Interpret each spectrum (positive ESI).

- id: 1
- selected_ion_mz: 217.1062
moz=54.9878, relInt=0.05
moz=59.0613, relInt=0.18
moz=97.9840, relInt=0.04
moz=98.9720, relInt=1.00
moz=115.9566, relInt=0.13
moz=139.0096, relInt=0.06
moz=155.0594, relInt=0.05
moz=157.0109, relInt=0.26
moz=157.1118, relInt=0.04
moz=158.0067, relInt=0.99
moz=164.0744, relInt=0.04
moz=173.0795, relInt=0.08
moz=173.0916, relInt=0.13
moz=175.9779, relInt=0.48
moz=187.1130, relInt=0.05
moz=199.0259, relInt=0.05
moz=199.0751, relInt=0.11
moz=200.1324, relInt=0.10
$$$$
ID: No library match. Formula: undetermined. Small ions: 173.0916 C7H13N2O3+, 59.0613 C2H7N2+. Observed at 0.1 min.

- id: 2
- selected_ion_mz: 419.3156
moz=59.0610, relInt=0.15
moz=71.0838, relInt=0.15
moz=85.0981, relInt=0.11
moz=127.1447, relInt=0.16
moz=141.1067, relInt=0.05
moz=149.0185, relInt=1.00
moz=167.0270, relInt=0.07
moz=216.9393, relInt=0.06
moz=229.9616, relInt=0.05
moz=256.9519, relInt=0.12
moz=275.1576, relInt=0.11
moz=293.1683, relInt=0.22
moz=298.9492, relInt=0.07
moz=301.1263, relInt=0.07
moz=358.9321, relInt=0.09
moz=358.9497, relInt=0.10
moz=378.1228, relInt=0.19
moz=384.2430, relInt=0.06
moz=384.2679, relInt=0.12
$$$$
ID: Ion C26H43O4+, likely [M+H]+ of C26H42O4; structure open. Observed at 0.2 min.

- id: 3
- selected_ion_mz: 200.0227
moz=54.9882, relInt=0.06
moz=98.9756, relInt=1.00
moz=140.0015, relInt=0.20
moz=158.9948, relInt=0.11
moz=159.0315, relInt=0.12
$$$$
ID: Reads as calcium adduct ion (CaC6H10NO4+). Observed at 0.1 min.

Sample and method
Method: positive mode QTOF lipidomics
Run type: pooled QC
Data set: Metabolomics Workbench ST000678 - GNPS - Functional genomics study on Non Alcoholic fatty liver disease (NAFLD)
